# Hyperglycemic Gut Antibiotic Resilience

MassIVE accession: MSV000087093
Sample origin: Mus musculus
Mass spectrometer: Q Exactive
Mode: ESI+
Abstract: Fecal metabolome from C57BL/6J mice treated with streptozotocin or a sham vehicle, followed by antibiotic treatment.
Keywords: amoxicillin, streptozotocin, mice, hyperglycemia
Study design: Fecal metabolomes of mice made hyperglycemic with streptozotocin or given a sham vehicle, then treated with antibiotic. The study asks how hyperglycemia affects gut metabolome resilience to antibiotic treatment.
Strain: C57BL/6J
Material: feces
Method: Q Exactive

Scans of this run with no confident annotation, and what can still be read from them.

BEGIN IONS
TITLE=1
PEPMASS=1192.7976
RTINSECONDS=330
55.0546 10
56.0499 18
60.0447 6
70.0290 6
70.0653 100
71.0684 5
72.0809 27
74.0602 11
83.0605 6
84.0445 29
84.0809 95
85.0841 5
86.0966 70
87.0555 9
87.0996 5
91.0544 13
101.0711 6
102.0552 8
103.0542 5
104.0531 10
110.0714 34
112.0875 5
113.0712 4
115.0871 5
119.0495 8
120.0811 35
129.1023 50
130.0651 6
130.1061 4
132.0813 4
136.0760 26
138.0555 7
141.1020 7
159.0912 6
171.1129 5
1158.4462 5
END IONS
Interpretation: By mass alone: 120.0811 C8H10N+, 91.0544 C7H7+, 86.0966 C5H12N+, 84.0809 C5H10N+, 84.0445 C4H6NO+, 72.0809 C4H10N+, 70.0653 C4H8N+, 56.0499 C3H6N+.

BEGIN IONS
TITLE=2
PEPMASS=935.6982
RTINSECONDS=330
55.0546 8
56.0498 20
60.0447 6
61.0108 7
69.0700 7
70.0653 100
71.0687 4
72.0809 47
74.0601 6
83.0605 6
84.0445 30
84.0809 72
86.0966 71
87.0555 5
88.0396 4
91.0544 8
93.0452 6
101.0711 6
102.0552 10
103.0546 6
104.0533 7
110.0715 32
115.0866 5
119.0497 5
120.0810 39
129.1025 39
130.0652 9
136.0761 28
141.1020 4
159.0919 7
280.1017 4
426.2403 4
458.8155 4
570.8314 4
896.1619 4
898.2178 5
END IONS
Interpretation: By mass alone: 120.0810 C8H10N+, 102.0552 C4H8NO2+, 86.0966 C5H12N+, 84.0809 C5H10N+, 84.0445 C4H6NO+, 72.0809 C4H10N+, 70.0653 C4H8N+, 56.0498 C3H6N+.

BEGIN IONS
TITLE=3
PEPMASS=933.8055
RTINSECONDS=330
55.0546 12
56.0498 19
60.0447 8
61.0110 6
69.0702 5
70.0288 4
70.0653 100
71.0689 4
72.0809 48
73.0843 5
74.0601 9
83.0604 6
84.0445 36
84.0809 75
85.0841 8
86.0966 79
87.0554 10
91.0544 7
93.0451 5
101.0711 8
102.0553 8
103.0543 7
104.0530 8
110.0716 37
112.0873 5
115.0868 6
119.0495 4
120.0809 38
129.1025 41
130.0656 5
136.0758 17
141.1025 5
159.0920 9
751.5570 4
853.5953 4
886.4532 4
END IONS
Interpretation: By mass alone: 120.0809 C8H10N+, 86.0966 C5H12N+, 84.0809 C5H10N+, 84.0445 C4H6NO+, 72.0809 C4H10N+, 70.0653 C4H8N+, 56.0498 C3H6N+, 55.0546 C4H7+.

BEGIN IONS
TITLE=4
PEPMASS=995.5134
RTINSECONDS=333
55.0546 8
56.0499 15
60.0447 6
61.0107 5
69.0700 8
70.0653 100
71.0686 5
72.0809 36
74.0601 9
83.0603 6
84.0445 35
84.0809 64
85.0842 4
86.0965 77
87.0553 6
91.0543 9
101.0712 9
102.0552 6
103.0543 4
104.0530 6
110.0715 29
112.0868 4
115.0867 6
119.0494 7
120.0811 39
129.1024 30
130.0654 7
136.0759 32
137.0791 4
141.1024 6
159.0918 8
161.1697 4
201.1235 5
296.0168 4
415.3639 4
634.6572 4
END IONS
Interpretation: By mass alone: 120.0811 C8H10N+, 91.0543 C7H7+, 86.0965 C5H12N+, 84.0809 C5H10N+, 84.0445 C4H6NO+, 72.0809 C4H10N+, 70.0653 C4H8N+, 56.0499 C3H6N+.

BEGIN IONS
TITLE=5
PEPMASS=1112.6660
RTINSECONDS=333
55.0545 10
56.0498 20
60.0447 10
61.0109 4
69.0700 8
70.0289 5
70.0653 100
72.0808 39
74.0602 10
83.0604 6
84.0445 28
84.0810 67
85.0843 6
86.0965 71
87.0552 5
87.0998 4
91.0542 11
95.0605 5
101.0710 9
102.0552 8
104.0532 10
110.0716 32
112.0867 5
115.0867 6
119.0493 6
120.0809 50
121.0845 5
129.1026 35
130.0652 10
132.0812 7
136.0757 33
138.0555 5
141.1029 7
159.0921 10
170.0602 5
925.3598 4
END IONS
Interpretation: By mass alone: 120.0809 C8H10N+, 91.0542 C7H7+, 86.0965 C5H12N+, 84.0810 C5H10N+, 84.0445 C4H6NO+, 72.0808 C4H10N+, 70.0653 C4H8N+, 56.0498 C3H6N+.

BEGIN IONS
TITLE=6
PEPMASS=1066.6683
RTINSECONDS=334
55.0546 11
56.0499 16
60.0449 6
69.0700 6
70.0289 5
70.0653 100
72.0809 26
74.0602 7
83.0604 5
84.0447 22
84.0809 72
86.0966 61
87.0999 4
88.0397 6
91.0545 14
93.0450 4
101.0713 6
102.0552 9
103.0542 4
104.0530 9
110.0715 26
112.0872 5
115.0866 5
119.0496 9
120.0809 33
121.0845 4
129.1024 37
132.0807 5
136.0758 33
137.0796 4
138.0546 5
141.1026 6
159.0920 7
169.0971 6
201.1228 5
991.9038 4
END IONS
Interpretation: By mass alone: 120.0809 C8H10N+, 91.0545 C7H7+, 86.0966 C5H12N+, 84.0809 C5H10N+, 84.0447 C4H6NO+, 72.0809 C4H10N+, 70.0653 C4H8N+, 56.0499 C3H6N+.

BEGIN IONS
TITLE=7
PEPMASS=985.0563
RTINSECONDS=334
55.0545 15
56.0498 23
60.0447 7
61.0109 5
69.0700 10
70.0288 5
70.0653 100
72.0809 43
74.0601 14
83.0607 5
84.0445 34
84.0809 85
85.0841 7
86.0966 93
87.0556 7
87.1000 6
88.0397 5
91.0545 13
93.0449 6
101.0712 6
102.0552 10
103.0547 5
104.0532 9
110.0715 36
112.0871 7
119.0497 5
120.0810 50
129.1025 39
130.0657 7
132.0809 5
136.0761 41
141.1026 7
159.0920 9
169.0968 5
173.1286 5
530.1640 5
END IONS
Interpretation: By mass alone: 120.0810 C8H10N+, 86.0966 C5H12N+, 84.0809 C5H10N+, 84.0445 C4H6NO+, 72.0809 C4H10N+, 70.0653 C4H8N+, 56.0498 C3H6N+, 55.0545 C4H7+.

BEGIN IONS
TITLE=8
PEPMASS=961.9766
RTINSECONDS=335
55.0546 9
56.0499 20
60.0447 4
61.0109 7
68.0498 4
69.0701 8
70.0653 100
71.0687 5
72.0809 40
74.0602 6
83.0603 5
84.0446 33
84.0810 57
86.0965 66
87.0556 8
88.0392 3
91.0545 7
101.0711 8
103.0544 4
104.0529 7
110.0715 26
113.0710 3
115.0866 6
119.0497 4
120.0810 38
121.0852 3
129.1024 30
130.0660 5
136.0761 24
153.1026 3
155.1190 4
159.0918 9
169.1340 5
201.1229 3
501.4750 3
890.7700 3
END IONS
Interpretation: By mass alone: 120.0810 C8H10N+, 86.0965 C5H12N+, 84.0810 C5H10N+, 84.0446 C4H6NO+, 72.0809 C4H10N+, 70.0653 C4H8N+, 56.0499 C3H6N+, 55.0546 C4H7+.

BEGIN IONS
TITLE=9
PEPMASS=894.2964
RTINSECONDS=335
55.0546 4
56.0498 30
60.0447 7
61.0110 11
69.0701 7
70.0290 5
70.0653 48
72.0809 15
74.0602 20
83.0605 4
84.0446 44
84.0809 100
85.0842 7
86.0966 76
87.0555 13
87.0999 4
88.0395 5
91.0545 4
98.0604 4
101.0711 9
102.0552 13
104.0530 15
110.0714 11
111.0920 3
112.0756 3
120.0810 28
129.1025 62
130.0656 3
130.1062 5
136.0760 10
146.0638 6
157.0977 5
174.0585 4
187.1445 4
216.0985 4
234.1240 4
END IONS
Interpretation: By mass alone: 120.0810 C8H10N+, 86.0966 C5H12N+, 84.0809 C5H10N+, 84.0446 C4H6NO+, 74.0602 C3H8NO+, 72.0809 C4H10N+, 70.0653 C4H8N+, 56.0498 C3H6N+.

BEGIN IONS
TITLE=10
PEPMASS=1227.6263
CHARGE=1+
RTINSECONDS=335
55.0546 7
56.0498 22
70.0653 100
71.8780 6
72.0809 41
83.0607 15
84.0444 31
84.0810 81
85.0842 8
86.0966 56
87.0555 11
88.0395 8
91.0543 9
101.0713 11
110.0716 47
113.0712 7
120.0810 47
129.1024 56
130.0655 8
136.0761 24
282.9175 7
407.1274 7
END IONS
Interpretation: By mass alone: 120.0810 C8H10N+, 86.0966 C5H12N+, 84.0810 C5H10N+, 84.0444 C4H6NO+, 83.0607 C4H7N2+, 72.0809 C4H10N+, 70.0653 C4H8N+, 56.0498 C3H6N+.

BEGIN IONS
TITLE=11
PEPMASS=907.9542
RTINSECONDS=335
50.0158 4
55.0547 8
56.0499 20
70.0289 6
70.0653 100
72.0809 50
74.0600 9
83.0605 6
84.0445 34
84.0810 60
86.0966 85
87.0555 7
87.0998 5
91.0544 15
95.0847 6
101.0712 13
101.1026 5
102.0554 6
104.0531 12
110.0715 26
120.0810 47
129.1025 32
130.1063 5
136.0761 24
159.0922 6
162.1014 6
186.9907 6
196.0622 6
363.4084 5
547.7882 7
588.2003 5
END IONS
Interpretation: By mass alone: 120.0810 C8H10N+, 91.0544 C7H7+, 86.0966 C5H12N+, 84.0810 C5H10N+, 84.0445 C4H6NO+, 72.0809 C4H10N+, 70.0653 C4H8N+, 56.0499 C3H6N+.

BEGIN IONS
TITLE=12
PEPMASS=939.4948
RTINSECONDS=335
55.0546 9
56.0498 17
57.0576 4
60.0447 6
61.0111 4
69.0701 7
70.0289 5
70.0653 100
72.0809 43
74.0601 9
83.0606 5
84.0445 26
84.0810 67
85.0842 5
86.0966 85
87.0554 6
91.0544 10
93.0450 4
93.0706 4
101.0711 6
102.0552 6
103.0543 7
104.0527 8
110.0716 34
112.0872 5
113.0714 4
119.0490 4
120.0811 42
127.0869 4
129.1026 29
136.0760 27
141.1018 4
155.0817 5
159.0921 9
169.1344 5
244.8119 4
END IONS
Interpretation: By mass alone: 120.0811 C8H10N+, 91.0544 C7H7+, 86.0966 C5H12N+, 84.0810 C5H10N+, 84.0445 C4H6NO+, 72.0809 C4H10N+, 70.0653 C4H8N+, 56.0498 C3H6N+.

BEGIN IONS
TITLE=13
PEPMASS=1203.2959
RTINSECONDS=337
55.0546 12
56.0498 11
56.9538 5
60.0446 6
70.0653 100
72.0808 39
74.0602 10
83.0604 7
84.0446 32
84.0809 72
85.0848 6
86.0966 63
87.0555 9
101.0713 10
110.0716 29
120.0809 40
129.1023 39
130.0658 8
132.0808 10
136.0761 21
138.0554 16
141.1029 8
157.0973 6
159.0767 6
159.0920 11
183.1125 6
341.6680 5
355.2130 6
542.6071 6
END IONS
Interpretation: By mass alone: 138.0554 C7H8NO2+, 120.0809 C8H10N+, 86.0966 C5H12N+, 84.0809 C5H10N+, 84.0446 C4H6NO+, 72.0808 C4H10N+, 70.0653 C4H8N+, 55.0546 C4H7+.

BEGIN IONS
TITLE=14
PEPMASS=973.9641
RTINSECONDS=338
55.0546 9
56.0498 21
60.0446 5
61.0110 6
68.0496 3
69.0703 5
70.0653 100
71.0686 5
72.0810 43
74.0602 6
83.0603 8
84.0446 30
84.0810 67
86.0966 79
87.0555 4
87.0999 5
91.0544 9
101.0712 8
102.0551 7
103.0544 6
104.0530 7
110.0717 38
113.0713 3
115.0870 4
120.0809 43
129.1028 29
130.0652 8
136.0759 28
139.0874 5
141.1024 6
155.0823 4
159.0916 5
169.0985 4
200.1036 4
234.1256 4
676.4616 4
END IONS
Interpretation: By mass alone: 129.1028 C6H13N2O+, 120.0809 C8H10N+, 86.0966 C5H12N+, 84.0810 C5H10N+, 84.0446 C4H6NO+, 72.0810 C4H10N+, 70.0653 C4H8N+, 56.0498 C3H6N+.

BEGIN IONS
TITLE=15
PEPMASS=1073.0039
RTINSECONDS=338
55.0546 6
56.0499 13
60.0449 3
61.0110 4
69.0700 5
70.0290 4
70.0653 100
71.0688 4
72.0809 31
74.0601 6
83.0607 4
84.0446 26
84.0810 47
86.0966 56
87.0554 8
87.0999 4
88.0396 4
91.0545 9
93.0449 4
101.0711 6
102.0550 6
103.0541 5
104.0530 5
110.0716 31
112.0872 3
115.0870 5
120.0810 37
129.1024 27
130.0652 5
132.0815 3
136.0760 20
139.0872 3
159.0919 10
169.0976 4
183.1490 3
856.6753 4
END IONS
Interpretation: By mass alone: 159.0919 C10H11N2+, 120.0810 C8H10N+, 86.0966 C5H12N+, 84.0810 C5H10N+, 84.0446 C4H6NO+, 72.0809 C4H10N+, 70.0653 C4H8N+, 56.0499 C3H6N+.
